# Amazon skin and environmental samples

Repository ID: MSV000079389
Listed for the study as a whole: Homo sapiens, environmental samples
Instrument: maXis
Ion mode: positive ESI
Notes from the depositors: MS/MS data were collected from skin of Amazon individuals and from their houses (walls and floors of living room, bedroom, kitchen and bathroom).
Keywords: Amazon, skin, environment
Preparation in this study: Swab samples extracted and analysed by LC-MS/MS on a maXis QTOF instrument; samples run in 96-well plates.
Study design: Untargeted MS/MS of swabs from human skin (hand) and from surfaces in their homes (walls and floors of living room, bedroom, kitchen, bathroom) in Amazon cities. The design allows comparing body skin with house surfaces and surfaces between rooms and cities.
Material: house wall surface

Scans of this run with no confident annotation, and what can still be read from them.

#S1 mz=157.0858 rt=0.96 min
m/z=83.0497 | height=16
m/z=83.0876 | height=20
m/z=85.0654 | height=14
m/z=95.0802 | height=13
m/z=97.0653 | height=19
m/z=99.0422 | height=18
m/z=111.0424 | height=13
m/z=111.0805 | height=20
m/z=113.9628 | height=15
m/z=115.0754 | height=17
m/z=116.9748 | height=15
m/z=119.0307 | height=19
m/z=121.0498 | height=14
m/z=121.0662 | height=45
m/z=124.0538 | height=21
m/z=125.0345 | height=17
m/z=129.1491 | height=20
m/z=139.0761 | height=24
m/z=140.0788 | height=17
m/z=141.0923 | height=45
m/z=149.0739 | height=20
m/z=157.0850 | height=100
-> Ion formula C8H13O3+; adduct and structure open.

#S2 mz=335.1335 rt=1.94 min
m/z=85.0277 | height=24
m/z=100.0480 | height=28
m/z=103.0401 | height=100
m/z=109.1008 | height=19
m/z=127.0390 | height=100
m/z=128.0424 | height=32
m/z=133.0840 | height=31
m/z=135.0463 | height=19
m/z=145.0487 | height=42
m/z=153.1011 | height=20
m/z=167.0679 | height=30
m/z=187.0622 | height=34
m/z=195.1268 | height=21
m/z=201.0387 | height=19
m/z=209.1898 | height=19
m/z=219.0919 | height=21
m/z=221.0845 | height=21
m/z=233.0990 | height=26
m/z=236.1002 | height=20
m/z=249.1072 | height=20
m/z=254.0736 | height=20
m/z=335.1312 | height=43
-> Ion formula probably C14H23O9+. A better scan would help confirm this. Much of the strong signal is not assigned to this ion.

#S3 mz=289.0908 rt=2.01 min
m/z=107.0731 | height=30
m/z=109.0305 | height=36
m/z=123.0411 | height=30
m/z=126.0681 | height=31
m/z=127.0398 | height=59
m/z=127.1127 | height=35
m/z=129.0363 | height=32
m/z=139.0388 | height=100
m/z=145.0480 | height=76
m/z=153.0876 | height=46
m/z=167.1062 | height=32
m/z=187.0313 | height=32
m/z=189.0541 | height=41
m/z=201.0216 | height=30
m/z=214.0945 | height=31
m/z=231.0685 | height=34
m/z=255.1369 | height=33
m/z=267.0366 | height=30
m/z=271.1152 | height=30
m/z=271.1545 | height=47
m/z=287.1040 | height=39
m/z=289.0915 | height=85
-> The ion at 145.0480 would be the monomer if this is a proton-bound dimer. Fragments with one fitting formula: 127.1127 C8H15O+, 127.0398 C6H7O3+. No confident formula. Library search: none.

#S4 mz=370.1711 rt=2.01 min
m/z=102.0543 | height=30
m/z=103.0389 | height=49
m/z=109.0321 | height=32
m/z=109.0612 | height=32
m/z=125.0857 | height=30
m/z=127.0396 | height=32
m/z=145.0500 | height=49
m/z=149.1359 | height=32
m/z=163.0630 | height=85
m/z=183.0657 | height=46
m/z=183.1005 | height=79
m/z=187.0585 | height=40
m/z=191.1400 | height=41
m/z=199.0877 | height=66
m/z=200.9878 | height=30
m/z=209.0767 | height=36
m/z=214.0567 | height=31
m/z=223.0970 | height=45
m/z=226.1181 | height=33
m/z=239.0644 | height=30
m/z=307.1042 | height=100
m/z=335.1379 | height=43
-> Fragments with one fitting formula: 127.0396 C6H7O3+, 103.0389 C4H7O3+, 102.0543 C4H8NO2+. No confident formula. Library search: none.

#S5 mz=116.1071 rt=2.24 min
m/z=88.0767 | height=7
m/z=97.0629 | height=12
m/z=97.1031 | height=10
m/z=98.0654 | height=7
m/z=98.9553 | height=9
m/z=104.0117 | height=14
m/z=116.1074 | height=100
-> Ion formula C6H14NO+; adduct and structure open.

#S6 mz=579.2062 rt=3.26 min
m/z=167.0707 | height=41 | assignment=C9H11O3+
m/z=168.0742 | height=9
m/z=173.0629 | height=12
m/z=183.1055 | height=8
m/z=205.0882 | height=8
m/z=209.0890 | height=7
m/z=219.1039 | height=15
m/z=233.0802 | height=19 | assignment=C13H13O4+
m/z=235.0972 | height=9 | assignment=C13H15O4+
m/z=247.1332 | height=8 | assignment=C15H19O3+
m/z=267.1569 | height=18 | assignment=C13H24NaO4+
m/z=321.1292 | height=8 | assignment=C15H22NaO6+
m/z=333.1264 | height=9
m/z=335.1791 | height=8
m/z=337.1680 | height=8
m/z=339.1824 | height=8 | assignment=C18H27O6+
m/z=387.1449 | height=24 | assignment=C21H23O7+
m/z=388.1468 | height=11
m/z=393.1848 | height=15
m/z=417.1549 | height=21 | assignment=C22H25O8+
m/z=418.1631 | height=13 | assignment=C22H26O8+•
m/z=579.2072 | height=100 | assignment=C26H36NaO13+ precursor
-> Ion formula probably C26H36NaO13+. (p = 0.57)

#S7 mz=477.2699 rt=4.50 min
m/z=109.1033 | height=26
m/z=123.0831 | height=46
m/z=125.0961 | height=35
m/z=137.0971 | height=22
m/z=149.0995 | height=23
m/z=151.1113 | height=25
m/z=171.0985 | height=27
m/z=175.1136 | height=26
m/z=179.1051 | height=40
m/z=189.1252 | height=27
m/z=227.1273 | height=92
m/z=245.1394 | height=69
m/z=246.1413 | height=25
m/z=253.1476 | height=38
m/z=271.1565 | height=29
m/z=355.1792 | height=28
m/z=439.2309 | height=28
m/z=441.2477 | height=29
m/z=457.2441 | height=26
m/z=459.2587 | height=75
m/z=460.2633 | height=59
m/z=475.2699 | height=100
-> Mass differences fit H2O to 459.2587, 2 H2O to 441.2477. Fragments with one fitting formula: 137.0971 C9H13O+. No confident formula. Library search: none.

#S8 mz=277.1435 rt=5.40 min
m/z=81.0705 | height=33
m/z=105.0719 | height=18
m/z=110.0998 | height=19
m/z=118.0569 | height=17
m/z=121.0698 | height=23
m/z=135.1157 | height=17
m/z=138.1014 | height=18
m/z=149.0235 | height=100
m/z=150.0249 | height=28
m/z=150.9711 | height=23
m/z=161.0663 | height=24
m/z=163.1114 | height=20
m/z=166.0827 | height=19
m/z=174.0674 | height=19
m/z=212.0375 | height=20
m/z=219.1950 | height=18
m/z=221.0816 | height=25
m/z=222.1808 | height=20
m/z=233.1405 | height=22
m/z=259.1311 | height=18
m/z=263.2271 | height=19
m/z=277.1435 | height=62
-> Ion formula C16H21O4+; adduct and structure open. Much of the strong signal is not assigned to this ion.

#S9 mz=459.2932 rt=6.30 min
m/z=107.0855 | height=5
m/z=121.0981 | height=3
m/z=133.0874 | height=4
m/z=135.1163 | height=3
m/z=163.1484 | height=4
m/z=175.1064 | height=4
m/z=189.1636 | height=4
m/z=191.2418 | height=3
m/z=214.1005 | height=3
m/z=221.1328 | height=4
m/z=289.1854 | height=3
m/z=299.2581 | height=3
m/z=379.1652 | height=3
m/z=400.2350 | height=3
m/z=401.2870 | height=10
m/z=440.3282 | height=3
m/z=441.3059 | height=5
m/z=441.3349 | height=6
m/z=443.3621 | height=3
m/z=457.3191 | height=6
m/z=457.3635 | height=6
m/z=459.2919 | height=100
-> Fragments with one fitting formula: 163.1484 C12H19+, 135.1163 C10H15+, 107.0855 C8H11+. No confident formula. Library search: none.

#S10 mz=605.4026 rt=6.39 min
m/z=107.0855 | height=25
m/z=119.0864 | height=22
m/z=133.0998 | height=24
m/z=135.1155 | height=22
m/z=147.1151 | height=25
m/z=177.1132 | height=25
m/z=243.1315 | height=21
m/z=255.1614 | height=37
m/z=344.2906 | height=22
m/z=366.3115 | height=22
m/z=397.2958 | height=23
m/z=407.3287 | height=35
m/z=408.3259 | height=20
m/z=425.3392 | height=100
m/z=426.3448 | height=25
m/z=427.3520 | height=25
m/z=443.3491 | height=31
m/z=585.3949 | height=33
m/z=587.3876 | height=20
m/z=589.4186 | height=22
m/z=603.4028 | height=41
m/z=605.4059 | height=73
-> Mass differences fit HF to 585.3949, C6H10O5 to 443.3491, C6H12O6 to 425.3392. Fragments with one fitting formula: 119.0864 C9H11+, 107.0855 C8H11+. No confident formula. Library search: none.

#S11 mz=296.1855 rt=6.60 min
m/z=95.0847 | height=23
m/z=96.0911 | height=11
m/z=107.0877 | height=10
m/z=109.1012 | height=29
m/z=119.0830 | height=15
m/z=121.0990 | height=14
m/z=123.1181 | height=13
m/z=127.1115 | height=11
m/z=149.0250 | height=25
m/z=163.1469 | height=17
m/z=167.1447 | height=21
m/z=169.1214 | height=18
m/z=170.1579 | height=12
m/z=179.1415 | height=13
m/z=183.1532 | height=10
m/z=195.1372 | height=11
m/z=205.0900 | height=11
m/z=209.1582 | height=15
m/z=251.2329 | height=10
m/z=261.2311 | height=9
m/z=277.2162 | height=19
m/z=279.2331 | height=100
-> Ion formula probably C16H26NO4+. Much of the strong signal is not assigned to this ion.

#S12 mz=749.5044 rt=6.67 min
m/z=87.0445 | height=6 | assignment=C4H7O2+
m/z=89.0585 | height=15
m/z=121.0649 | height=4 | assignment=C8H9O+
m/z=131.0728 | height=8
m/z=133.0858 | height=36 | assignment=C6H13O3+
m/z=163.1126 | height=4 | assignment=C11H15O+
m/z=165.0888 | height=5
m/z=175.0981 | height=9
m/z=177.1126 | height=21 | assignment=C8H17O4+
m/z=191.1062 | height=5 | assignment=C12H15O2+
m/z=221.1426 | height=5
m/z=235.1322 | height=4 | assignment=C14H19O3+
m/z=247.2064 | height=22 | assignment=C17H27O+
m/z=248.2129 | height=6 | assignment=C17H28O+•
m/z=291.2334 | height=25 | assignment=C19H31O2+
m/z=292.2384 | height=5
m/z=309.1907 | height=7 | assignment=C14H29O7+
m/z=335.2547 | height=4
m/z=353.2189 | height=7 | assignment=C16H33O8+
m/z=423.3091 | height=5 | assignment=C25H43O5+
m/z=746.4216 | height=4
m/z=749.5047 | height=100 | assignment=C39H73O13+ precursor
-> C39H73O13+; most likely C39H72O13 as [M+H]+. No structure assigned. (p = 0.74).
Possible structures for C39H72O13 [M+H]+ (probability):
  0.38 CCCCCCCCCc1ccc(OCCOCCOCCOCCOCCOCCOCCOCCOCCOCCOCCOCCO)cc1
  0.05 CCCCCCC(C)(C)c1ccc(OCCOCCOCCOCCOCCOCCOCCOCCOCCOCCOCCOCCO)cc1
  0.03 CCC(C)CCC(CC)c1ccc(OCCOCCOCCOCCOCCOCCOCCOCCOCCOCCOCCOCCO)cc1
  0.54 other

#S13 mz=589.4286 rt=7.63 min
m/z=127.0927 | height=3
m/z=177.1100 | height=3
m/z=221.1166 | height=3 | assignment=C13H17O3+
m/z=239.2417 | height=3
m/z=253.1398 | height=3
m/z=275.1643 | height=3 | assignment=C17H23O3+
m/z=282.2834 | height=3
m/z=283.2656 | height=9
m/z=307.1613 | height=3
m/z=313.1692 | height=5
m/z=317.1724 | height=4
m/z=348.1909 | height=3
m/z=353.6878 | height=3
m/z=394.3548 | height=3
m/z=411.3608 | height=50
m/z=412.3651 | height=14
m/z=429.3710 | height=6
m/z=440.7642 | height=3
m/z=571.4234 | height=4
m/z=587.3895 | height=7
m/z=587.4245 | height=5
m/z=589.4282 | height=100
-> Ion formula probably C30H62NaO9+. This ion alone may not settle the call. (p = 0.68)

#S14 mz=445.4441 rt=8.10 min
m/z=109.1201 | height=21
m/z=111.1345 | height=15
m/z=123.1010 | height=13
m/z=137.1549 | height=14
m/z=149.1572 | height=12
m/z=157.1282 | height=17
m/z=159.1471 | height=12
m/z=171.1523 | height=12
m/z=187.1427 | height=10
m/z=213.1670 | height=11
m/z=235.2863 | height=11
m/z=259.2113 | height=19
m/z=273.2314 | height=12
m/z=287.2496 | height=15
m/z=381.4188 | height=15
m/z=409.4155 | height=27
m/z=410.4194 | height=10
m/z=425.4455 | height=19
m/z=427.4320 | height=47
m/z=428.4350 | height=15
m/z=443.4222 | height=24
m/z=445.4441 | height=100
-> Mass differences fit H2O to 427.4320. No confident formula. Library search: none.
